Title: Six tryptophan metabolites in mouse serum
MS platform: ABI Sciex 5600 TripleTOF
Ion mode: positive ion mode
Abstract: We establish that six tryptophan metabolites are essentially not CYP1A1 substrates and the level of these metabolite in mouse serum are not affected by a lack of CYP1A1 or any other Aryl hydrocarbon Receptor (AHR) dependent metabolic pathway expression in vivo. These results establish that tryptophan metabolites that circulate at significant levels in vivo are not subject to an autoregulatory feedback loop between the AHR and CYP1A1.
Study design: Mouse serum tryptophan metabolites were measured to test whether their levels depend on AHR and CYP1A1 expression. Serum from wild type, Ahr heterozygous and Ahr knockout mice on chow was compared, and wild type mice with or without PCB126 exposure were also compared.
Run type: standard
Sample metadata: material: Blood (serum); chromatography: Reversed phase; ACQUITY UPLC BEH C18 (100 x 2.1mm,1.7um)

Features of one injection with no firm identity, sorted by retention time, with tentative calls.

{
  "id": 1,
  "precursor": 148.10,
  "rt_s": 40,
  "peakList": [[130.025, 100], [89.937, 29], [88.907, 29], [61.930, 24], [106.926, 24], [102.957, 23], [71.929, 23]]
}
Likely inorganic or metal-containing ion. This scan alone may not settle the call.

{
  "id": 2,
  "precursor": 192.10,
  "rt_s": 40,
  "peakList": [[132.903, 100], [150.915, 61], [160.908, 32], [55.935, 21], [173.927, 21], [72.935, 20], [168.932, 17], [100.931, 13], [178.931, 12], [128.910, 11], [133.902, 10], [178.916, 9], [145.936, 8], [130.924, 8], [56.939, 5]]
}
Likely inorganic or metal-containing ion.

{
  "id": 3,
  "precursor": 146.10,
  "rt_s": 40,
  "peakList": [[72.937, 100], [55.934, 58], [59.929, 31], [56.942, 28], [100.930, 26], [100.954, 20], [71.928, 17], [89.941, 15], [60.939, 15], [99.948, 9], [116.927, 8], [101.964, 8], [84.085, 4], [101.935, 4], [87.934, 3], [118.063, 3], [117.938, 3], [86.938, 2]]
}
Likely inorganic or metal-containing ion.

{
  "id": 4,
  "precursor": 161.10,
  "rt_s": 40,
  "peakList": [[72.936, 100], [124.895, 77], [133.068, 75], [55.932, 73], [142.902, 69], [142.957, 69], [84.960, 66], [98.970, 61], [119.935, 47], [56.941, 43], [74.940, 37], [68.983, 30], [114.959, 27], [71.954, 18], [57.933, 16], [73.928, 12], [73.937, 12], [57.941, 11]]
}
Likely inorganic or metal-containing ion.

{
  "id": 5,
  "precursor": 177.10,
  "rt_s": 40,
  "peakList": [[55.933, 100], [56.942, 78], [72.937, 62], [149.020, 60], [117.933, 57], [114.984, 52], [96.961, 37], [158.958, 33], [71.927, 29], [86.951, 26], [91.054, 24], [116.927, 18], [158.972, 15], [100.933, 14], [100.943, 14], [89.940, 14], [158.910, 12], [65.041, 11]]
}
Likely inorganic or metal-containing ion.

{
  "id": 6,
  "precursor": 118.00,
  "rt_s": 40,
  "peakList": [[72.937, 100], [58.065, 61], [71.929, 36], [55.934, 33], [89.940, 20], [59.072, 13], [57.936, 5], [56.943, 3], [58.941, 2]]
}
Likely inorganic or metal-containing ion.

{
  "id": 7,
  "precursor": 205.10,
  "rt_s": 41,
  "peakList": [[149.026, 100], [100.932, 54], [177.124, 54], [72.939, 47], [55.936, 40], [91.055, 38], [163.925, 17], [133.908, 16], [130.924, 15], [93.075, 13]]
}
Likely inorganic or metal-containing ion. This scan alone may not settle the call.

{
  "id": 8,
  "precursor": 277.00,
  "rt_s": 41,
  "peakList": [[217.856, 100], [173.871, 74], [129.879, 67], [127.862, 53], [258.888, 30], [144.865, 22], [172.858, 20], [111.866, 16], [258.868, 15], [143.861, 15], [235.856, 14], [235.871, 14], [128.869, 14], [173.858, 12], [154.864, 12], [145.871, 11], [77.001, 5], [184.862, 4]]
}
Likely inorganic or metal-containing ion.

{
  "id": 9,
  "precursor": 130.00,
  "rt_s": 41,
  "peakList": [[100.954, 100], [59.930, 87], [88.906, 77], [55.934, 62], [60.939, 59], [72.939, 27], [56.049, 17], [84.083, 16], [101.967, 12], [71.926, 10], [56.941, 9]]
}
Likely inorganic or metal-containing ion.

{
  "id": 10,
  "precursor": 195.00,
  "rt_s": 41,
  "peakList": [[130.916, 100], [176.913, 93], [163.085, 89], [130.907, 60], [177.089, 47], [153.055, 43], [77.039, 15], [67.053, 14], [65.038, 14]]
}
Likely inorganic or metal-containing ion. This scan alone may not settle the call.

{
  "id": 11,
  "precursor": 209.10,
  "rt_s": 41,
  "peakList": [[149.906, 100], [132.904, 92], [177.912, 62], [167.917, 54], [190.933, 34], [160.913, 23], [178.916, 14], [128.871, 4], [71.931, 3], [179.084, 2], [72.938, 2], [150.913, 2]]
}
Likely inorganic or metal-containing ion.

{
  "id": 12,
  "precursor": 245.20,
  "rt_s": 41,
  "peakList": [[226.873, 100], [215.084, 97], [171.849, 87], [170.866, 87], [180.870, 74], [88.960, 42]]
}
Likely inorganic or metal-containing ion. This scan alone may not settle the call.

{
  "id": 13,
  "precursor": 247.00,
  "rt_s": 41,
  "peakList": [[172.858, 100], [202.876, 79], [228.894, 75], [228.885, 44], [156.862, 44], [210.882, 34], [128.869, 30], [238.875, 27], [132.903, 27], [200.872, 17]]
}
Likely inorganic or metal-containing ion.

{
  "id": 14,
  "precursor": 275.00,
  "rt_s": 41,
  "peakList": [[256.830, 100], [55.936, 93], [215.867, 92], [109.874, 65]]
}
Likely inorganic or metal-containing ion. This scan alone may not settle the call.

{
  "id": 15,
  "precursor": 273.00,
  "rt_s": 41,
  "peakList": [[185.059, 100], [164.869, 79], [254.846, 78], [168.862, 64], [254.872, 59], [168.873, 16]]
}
Likely inorganic or metal-containing ion. This scan alone may not settle the call.
